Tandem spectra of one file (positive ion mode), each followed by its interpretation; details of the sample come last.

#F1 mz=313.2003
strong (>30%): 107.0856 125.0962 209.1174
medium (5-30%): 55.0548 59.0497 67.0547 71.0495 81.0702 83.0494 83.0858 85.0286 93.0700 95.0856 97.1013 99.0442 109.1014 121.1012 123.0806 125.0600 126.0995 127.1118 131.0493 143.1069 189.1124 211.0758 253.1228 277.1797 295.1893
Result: Likely formula C17H28O5 ([M+H]+, ion C17H29O5+). Confidence 0.77. Retention 2.8 min.
Peak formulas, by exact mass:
m/z 295.1893 C17H27O4+ (H2O lost)
m/z 277.1797 C17H25O3+ (2 H2O lost)
m/z 209.1174 C12H17O3+
m/z 189.1124 C9H17O4+
m/z 143.1069 C8H15O2+
m/z 131.0493 C9H7O+
m/z 127.1118 C8H15O+
m/z 125.0962 C8H13O+
m/z 125.0600 C7H9O2+
m/z 123.0806 C8H11O+
m/z 121.1012 C9H13+
m/z 109.1014 C8H13+
m/z 107.0856 C8H11+
m/z 99.0442 C5H7O2+
m/z 97.1013 C7H13+
m/z 95.0856 C7H11+
m/z 93.0700 C7H9+
m/z 85.0286 C4H5O2+
m/z 83.0858 C6H11+
m/z 83.0494 C5H7O+
m/z 81.0702 C6H9+
m/z 71.0495 C4H7O+
m/z 67.0547 C5H7+
m/z 59.0497 C3H7O+
m/z 55.0548 C4H7+

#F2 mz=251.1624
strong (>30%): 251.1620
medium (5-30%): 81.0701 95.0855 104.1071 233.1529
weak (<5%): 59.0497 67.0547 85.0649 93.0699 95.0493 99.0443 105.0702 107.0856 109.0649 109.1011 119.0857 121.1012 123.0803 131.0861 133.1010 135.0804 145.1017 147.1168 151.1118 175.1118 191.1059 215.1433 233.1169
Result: Precursor loses H2O to 233.1529. By mass alone: 147.1168 C11H15+, 133.1010 C10H13+, 121.1012 C9H13+, 119.0857 C9H11+, 109.1011 C8H13+, 107.0856 C8H11+, 104.1071 C5H14NO+, 95.0855 C7H11+, 93.0699 C7H9+, 81.0701 C6H9+, 67.0547 C5H7+, 59.0497 C3H7O+. Retention 2.8 min.

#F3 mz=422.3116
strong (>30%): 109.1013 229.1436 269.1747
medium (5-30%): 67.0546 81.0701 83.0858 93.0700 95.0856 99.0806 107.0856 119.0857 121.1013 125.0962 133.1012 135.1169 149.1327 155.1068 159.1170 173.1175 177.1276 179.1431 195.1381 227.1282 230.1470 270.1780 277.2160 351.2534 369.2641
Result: Likely the lipid MG 18:1;O3 (C21H40O7, [M+NH4]+). Confidence 0.73. Retention 2.8 min.
Peak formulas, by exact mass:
m/z 369.2641 C21H37O5+ (2 H2O + NH3 lost)
m/z 351.2534 C21H35O4+ (H9NO3 lost)
m/z 277.2160 C18H29O2+
m/z 229.1436 C12H21O4+
m/z 227.1282 C12H19O4+
m/z 195.1381 C12H19O2+
m/z 179.1431 C12H19O+
m/z 177.1276 C12H17O+
m/z 173.1175 C9H17O3+
m/z 159.1170 C12H15+
m/z 155.1068 C9H15O2+
m/z 149.1327 C11H17+
m/z 135.1169 C10H15+
m/z 133.1012 C10H13+
m/z 125.0962 C8H13O+
m/z 121.1013 C9H13+
m/z 119.0857 C9H11+
m/z 109.1013 C8H13+
m/z 107.0856 C8H11+
m/z 99.0806 C6H11O+
m/z 95.0856 C7H11+
m/z 93.0700 C7H9+
m/z 83.0858 C6H11+
m/z 81.0701 C6H9+
m/z 67.0546 C5H7+

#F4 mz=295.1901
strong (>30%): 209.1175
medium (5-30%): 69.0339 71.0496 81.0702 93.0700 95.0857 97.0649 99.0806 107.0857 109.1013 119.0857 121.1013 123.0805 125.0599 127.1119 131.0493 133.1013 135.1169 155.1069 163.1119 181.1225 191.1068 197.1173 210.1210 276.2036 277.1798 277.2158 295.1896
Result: Likely formula C17H26O4 ([M+H]+, ion C17H27O4+). Confidence 0.86. Retention 2.8 min.
Peak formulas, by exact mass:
m/z 295.1896 C17H27O4+ precursor
m/z 277.1798 C17H25O3+ (H2O lost)
m/z 209.1175 C12H17O3+ (C5H10O lost)
m/z 197.1173 C11H17O3+ (C6H10O lost)
m/z 191.1068 C12H15O2+
m/z 181.1225 C11H17O2+
m/z 163.1119 C11H15O+
m/z 155.1069 C9H15O2+
m/z 135.1169 C10H15+
m/z 133.1013 C10H13+
m/z 131.0493 C9H7O+
m/z 127.1119 C8H15O+
m/z 125.0599 C7H9O2+
m/z 123.0805 C8H11O+
m/z 121.1013 C9H13+
m/z 119.0857 C9H11+
m/z 109.1013 C8H13+
m/z 107.0857 C8H11+
m/z 99.0806 C6H11O+
m/z 97.0649 C6H9O+
m/z 95.0857 C7H11+
m/z 93.0700 C7H9+
m/z 81.0702 C6H9+
m/z 71.0496 C4H7O+
m/z 69.0339 C4H5O+

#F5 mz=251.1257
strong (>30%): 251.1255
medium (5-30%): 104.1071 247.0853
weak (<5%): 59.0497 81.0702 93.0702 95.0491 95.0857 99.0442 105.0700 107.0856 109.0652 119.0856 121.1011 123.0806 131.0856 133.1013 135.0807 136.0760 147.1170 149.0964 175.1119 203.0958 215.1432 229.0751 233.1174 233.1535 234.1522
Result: Likely formula C12H20O4 ([M+Na]+, ion C12H20NaO4+). A better scan would help confirm this. Confidence 0.80. Retention 2.8 min.
Peak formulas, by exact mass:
m/z 251.1255 C12H20NaO4+ precursor
m/z 175.1119 C12H15O+ (H5NaO3 lost)
m/z 149.0964 C10H13O+
m/z 147.1170 C11H15+
m/z 135.0807 C9H11O+
m/z 133.1013 C10H13+
m/z 131.0856 C10H11+
m/z 123.0806 C8H11O+
m/z 121.1011 C9H13+
m/z 119.0856 C9H11+
m/z 109.0652 C7H9O+
m/z 107.0856 C8H11+
m/z 105.0700 C8H9+
m/z 99.0442 C5H7O2+
m/z 95.0857 C7H11+
m/z 95.0491 C6H7O+
m/z 93.0702 C7H9+
m/z 81.0702 C6H9+
m/z 59.0497 C3H7O+

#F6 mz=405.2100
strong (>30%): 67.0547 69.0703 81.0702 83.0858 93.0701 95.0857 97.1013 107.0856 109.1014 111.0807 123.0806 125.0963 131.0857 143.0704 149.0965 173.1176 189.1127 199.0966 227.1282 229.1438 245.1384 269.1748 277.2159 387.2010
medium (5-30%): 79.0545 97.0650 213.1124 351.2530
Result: Tentative composition C19H33O9+. Retention 2.8 min.
Peak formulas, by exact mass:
m/z 387.2010 C19H31O8+ (H2O lost)
m/z 269.1748 C15H25O4+
m/z 245.1384 C12H21O5+
m/z 229.1438 C12H21O4+
m/z 227.1282 C12H19O4+
m/z 213.1124 C11H17O4+
m/z 199.0966 C10H15O4+
m/z 189.1127 C9H17O4+
m/z 173.1176 C9H17O3+
m/z 149.0965 C10H13O+
m/z 143.0704 C7H11O3+
m/z 131.0857 C10H11+
m/z 125.0963 C8H13O+
m/z 123.0806 C8H11O+
m/z 111.0807 C7H11O+
m/z 109.1014 C8H13+
m/z 107.0856 C8H11+
m/z 97.1013 C7H13+
m/z 97.0650 C6H9O+
m/z 95.0857 C7H11+
m/z 93.0701 C7H9+
m/z 83.0858 C6H11+
m/z 81.0702 C6H9+
m/z 79.0545 C6H7+
m/z 69.0703 C5H9+
m/z 67.0547 C5H7+

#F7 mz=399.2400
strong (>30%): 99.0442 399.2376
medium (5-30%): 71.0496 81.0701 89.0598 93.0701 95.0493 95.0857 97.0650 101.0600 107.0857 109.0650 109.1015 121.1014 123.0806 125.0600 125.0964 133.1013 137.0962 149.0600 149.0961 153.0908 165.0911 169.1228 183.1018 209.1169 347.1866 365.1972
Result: Tentative composition C21H35O7+. A better scan would help confirm this. Confidence 0.70. Retention 2.9 min.
Peak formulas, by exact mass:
m/z 399.2376 C21H35O7+ precursor
m/z 365.1972 C20H29O6+ (CH6O lost)
m/z 347.1866 C20H27O5+ (CH8O2 lost)
m/z 209.1169 C12H17O3+
m/z 183.1018 C10H15O3+
m/z 169.1228 C10H17O2+
m/z 165.0911 C10H13O2+
m/z 153.0908 C9H13O2+
m/z 149.0961 C10H13O+
m/z 149.0600 C9H9O2+
m/z 137.0962 C9H13O+
m/z 133.1013 C10H13+
m/z 125.0964 C8H13O+
m/z 125.0600 C7H9O2+
m/z 123.0806 C8H11O+
m/z 121.1014 C9H13+
m/z 109.1015 C8H13+
m/z 109.0650 C7H9O+
m/z 107.0857 C8H11+
m/z 101.0600 C5H9O2+
m/z 99.0442 C5H7O2+
m/z 97.0650 C6H9O+
m/z 95.0857 C7H11+
m/z 95.0493 C6H7O+
m/z 93.0701 C7H9+
m/z 89.0598 C4H9O2+
m/z 81.0701 C6H9+
m/z 71.0496 C4H7O+

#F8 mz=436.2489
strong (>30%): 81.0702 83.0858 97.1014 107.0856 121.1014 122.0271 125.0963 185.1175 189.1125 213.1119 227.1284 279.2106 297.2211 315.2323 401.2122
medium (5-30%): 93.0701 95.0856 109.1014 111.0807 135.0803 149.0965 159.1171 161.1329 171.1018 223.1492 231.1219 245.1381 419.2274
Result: Tentative composition C24H38NO4S+. A better scan would help confirm this. Confidence 0.67. Retention 2.9 min.
Peak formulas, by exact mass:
m/z 419.2274 C24H35O4S+ (NH3 lost)
m/z 315.2323 C21H31O2+
m/z 297.2211 C21H29O+
m/z 279.2106 C21H27+
m/z 231.1219 C15H19S+
m/z 227.1284 C12H19O4+
m/z 223.1492 C17H19+
m/z 213.1119 C11H17O4+
m/z 189.1125 C9H17O4+
m/z 185.1175 C10H17O3+
m/z 171.1018 C9H15O3+
m/z 161.1329 C12H17+
m/z 159.1171 C12H15+
m/z 149.0965 C10H13O+
m/z 135.0803 C9H11O+
m/z 125.0963 C8H13O+
m/z 122.0271 C3H8NO2S+
m/z 121.1014 C9H13+
m/z 111.0807 C7H11O+
m/z 109.1014 C8H13+
m/z 107.0856 C8H11+
m/z 97.1014 C7H13+
m/z 95.0856 C7H11+
m/z 93.0701 C7H9+
m/z 83.0858 C6H11+
m/z 81.0702 C6H9+
Structure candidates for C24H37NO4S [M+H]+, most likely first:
CC(=O)C1C(SCC(N)C(=O)O)CC2C3CC=C4CC(O)CCC4(C)C3CCC21C 34%
something else 66%

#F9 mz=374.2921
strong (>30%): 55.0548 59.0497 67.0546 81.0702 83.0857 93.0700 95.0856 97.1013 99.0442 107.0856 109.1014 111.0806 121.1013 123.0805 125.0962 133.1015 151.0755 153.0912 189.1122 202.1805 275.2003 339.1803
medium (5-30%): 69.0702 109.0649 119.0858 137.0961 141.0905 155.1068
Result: Tentative composition C20H40NO5+. A better scan would help confirm this. Confidence 0.77. Retention 2.9 min.
Peak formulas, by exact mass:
m/z 275.2003 C18H27O2+ (C2H13NO3 lost)
m/z 202.1805 C11H24NO2+
m/z 189.1122 C9H17O4+
m/z 155.1068 C9H15O2+
m/z 153.0912 C9H13O2+
m/z 151.0755 C9H11O2+
m/z 141.0905 C8H13O2+
m/z 137.0961 C9H13O+
m/z 133.1015 C10H13+
m/z 125.0962 C8H13O+
m/z 123.0805 C8H11O+
m/z 121.1013 C9H13+
m/z 119.0858 C9H11+
m/z 111.0806 C7H11O+
m/z 109.1014 C8H13+
m/z 109.0649 C7H9O+
m/z 107.0856 C8H11+
m/z 99.0442 C5H7O2+
m/z 97.1013 C7H13+
m/z 95.0856 C7H11+
m/z 93.0700 C7H9+
m/z 83.0857 C6H11+
m/z 81.0702 C6H9+
m/z 69.0702 C5H9+
m/z 67.0546 C5H7+
m/z 59.0497 C3H7O+
m/z 55.0548 C4H7+

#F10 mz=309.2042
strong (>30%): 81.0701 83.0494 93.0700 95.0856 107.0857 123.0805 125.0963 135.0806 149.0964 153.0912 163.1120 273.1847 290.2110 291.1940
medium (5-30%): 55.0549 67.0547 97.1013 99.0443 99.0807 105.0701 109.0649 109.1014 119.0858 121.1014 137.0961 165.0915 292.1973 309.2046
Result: Likely formula C18H28O4 ([M+H]+, ion C18H29O4+). Confidence 0.80. Retention 2.8 min.
Peak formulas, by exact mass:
m/z 309.2046 C18H29O4+ precursor
m/z 273.1847 C18H25O2+ (2 H2O lost)
m/z 165.0915 C10H13O2+
m/z 163.1120 C11H15O+
m/z 153.0912 C9H13O2+
m/z 149.0964 C10H13O+
m/z 137.0961 C9H13O+
m/z 135.0806 C9H11O+
m/z 125.0963 C8H13O+
m/z 123.0805 C8H11O+
m/z 121.1014 C9H13+
m/z 119.0858 C9H11+
m/z 109.1014 C8H13+
m/z 109.0649 C7H9O+
m/z 107.0857 C8H11+
m/z 105.0701 C8H9+
m/z 99.0807 C6H11O+
m/z 99.0443 C5H7O2+
m/z 97.1013 C7H13+
m/z 95.0856 C7H11+
m/z 93.0700 C7H9+
m/z 83.0494 C5H7O+
m/z 81.0701 C6H9+
m/z 67.0547 C5H7+
m/z 55.0549 C4H7+

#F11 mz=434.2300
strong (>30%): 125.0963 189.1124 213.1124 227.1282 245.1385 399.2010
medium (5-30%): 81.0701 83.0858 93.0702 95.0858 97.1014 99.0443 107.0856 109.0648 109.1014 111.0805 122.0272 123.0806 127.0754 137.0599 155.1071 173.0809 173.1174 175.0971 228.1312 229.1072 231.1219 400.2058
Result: By mass alone: 155.1071 C9H15O2+, 109.1014 C8H13+, 107.0856 C8H11+, 97.1014 C7H13+, 95.0858 C7H11+, 93.0702 C7H9+, 83.0858 C6H11+, 81.0701 C6H9+. Retention 2.8 min.

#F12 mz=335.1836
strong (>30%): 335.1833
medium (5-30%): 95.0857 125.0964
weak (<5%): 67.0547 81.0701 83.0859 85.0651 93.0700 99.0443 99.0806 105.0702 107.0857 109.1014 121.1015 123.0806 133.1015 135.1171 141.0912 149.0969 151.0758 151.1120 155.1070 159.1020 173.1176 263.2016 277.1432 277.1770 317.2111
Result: Tentative composition C17H28NaO5+. Confidence 0.63. Retention 2.8 min.
Peak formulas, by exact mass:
m/z 335.1833 C17H28NaO5+ precursor
m/z 277.1770 C15H26NaO3+ (C2H2O2 lost)
m/z 173.1176 C9H17O3+
m/z 159.1020 C8H15O3+
m/z 155.1070 C9H15O2+
m/z 151.1120 C10H15O+
m/z 151.0758 C9H11O2+
m/z 149.0969 C10H13O+
m/z 141.0912 C8H13O2+
m/z 135.1171 C10H15+
m/z 133.1015 C10H13+
m/z 125.0964 C8H13O+
m/z 123.0806 C8H11O+
m/z 121.1015 C9H13+
m/z 109.1014 C8H13+
m/z 107.0857 C8H11+
m/z 105.0702 C8H9+
m/z 99.0806 C6H11O+
m/z 99.0443 C5H7O2+
m/z 95.0857 C7H11+
m/z 93.0700 C7H9+
m/z 85.0651 C5H9O+
m/z 83.0859 C6H11+
m/z 81.0701 C6H9+
m/z 67.0547 C5H7+

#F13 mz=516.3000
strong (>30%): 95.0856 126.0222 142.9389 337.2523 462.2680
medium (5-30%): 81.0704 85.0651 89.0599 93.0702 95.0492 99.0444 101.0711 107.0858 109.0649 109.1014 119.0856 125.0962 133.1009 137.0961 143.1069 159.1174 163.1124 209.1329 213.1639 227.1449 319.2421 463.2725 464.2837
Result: The ion is C26H46NO7S+. Confidence 1.00. Retention 2.8 min.
Peak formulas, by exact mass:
m/z 462.2680 C26H40NO4S+ (3 H2O lost)
m/z 337.2523 C24H33O+
m/z 319.2421 C24H31+
m/z 213.1639 C16H21+
m/z 209.1329 C16H17+
m/z 163.1124 C11H15O+
m/z 159.1174 C12H15+
m/z 143.1069 C8H15O2+
m/z 137.0961 C9H13O+
m/z 133.1009 C10H13+
m/z 126.0222 C2H8NO3S+
m/z 125.0962 C8H13O+
m/z 119.0856 C9H11+
m/z 109.1014 C8H13+
m/z 109.0649 C7H9O+
m/z 107.0858 C8H11+
m/z 99.0444 C5H7O2+
m/z 95.0856 C7H11+
m/z 95.0492 C6H7O+
m/z 93.0702 C7H9+
m/z 85.0651 C5H9O+
m/z 81.0704 C6H9+

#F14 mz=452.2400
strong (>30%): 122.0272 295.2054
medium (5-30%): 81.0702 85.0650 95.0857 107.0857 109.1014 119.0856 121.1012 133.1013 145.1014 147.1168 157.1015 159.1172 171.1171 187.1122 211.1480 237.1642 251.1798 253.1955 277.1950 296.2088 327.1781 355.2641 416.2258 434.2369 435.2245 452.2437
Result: Ranked ion formulas (unconfirmed): C18H40NNaO8P+ (88% of fragment height). Top candidate: [M+Na]+ of C18H40NO8P. If C18H40NNaO8P+: fragment formulas: 295.2054 C14H32O4P+, 237.1642 C18H21+, 211.1480 C16H19+, 187.1122 C13H15O+, 171.1171 C13H15+, 159.1172 C12H15+, 157.1015 C12H13+, 147.1168 C11H15+, 145.1014 C11H13+, 133.1013 C10H13+, 121.1012 C9H13+, 119.0856 C9H11+, 109.1014 C8H13+, 107.0857 C8H11+, 95.0857 C7H11+, 85.0650 C5H9O+, 81.0702 C6H9+. Retention 2.8 min.

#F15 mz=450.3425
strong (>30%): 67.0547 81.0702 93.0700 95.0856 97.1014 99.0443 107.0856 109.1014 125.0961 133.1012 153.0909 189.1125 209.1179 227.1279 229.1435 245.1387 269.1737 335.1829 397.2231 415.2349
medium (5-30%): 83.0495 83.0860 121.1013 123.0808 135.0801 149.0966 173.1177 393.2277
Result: By mass alone: 149.0966 C10H13O+, 133.1012 C10H13+, 121.1013 C9H13+, 109.1014 C8H13+, 107.0856 C8H11+, 97.1014 C7H13+, 95.0856 C7H11+, 93.0700 C7H9+, 83.0860 C6H11+, 83.0495 C5H7O+, 81.0702 C6H9+, 67.0547 C5H7+. Ranked ion formulas (unconfirmed): C23H48NO7+ (81% of fragment height). Retention 2.8 min.

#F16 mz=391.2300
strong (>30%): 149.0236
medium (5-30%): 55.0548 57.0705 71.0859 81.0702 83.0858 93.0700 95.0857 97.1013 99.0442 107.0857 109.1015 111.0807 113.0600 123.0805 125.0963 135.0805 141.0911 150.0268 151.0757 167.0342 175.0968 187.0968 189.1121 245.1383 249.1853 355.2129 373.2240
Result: Tentative composition C19H35O8+. Retention 2.9 min.
Peak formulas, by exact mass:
m/z 373.2240 C19H33O7+ (H2O lost)
m/z 355.2129 C19H31O6+ (2 H2O lost)
m/z 249.1853 C16H25O2+
m/z 245.1383 C12H21O5+
m/z 189.1121 C9H17O4+
m/z 187.0968 C9H15O4+
m/z 175.0968 C8H15O4+
m/z 167.0342 C8H7O4+
m/z 151.0757 C9H11O2+
m/z 149.0236 C8H5O3+
m/z 141.0911 C8H13O2+
m/z 135.0805 C9H11O+
m/z 125.0963 C8H13O+
m/z 123.0805 C8H11O+
m/z 113.0600 C6H9O2+
m/z 111.0807 C7H11O+
m/z 109.1015 C8H13+
m/z 107.0857 C8H11+
m/z 99.0442 C5H7O2+
m/z 97.1013 C7H13+
m/z 95.0857 C7H11+
m/z 93.0700 C7H9+
m/z 83.0858 C6H11+
m/z 81.0702 C6H9+
m/z 71.0859 C5H11+
m/z 57.0705 C4H9+
m/z 55.0548 C4H7+

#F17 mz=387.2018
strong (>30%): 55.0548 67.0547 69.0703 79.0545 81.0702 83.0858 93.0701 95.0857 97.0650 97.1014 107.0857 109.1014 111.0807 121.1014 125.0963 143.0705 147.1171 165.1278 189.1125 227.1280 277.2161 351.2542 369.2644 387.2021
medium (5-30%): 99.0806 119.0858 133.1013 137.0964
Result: Likely formula C19H30O8 ([M+H]+, ion C19H31O8+). A better scan would help confirm this. Confidence 0.70. Retention 2.8 min.
Peak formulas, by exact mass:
m/z 387.2021 C19H31O8+ precursor
m/z 227.1280 C12H19O4+
m/z 189.1125 C9H17O4+
m/z 165.1278 C11H17O+
m/z 147.1171 C11H15+
m/z 143.0705 C7H11O3+
m/z 137.0964 C9H13O+
m/z 133.1013 C10H13+
m/z 125.0963 C8H13O+
m/z 121.1014 C9H13+
m/z 119.0858 C9H11+
m/z 111.0807 C7H11O+
m/z 109.1014 C8H13+
m/z 107.0857 C8H11+
m/z 99.0806 C6H11O+
m/z 97.1014 C7H13+
m/z 97.0650 C6H9O+
m/z 95.0857 C7H11+
m/z 93.0701 C7H9+
m/z 83.0858 C6H11+
m/z 81.0702 C6H9+
m/z 79.0545 C6H7+
m/z 69.0703 C5H9+
m/z 67.0547 C5H7+
m/z 55.0548 C4H7+

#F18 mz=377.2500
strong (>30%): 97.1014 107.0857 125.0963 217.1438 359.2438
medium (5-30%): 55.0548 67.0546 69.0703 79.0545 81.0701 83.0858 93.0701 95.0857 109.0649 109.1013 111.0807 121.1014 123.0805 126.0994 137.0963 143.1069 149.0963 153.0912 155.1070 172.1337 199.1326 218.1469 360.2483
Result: By mass alone: 121.1014 C9H13+, 109.1013 C8H13+, 107.0857 C8H11+, 97.1014 C7H13+, 95.0857 C7H11+, 93.0701 C7H9+, 83.0858 C6H11+, 81.0701 C6H9+, 79.0545 C6H7+, 69.0703 C5H9+, 67.0546 C5H7+, 55.0548 C4H7+. Retention 2.9 min.

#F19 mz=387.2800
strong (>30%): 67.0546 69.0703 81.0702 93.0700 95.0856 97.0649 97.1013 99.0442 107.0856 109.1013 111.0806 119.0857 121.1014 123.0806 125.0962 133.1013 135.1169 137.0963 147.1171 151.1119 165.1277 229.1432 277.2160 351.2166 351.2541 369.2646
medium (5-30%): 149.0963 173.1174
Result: By mass alone: 147.1171 C11H15+, 135.1169 C10H15+, 133.1013 C10H13+, 121.1014 C9H13+, 119.0857 C9H11+, 109.1013 C8H13+, 107.0856 C8H11+, 97.1013 C7H13+, 95.0856 C7H11+, 93.0700 C7H9+, 81.0702 C6H9+, 69.0703 C5H9+, 67.0546 C5H7+. Retention 2.8 min.

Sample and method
Organism or sample type: Homo sapiens
Mass spectrometer: Q Exactive
Study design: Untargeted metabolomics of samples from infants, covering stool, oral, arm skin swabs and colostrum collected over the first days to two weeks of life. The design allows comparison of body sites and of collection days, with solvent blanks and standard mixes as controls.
Run details: method: C18 reverse phase, positive ESI, Q Exactive; time: day 3; material: feces; extract: ethanol-water (9:1)
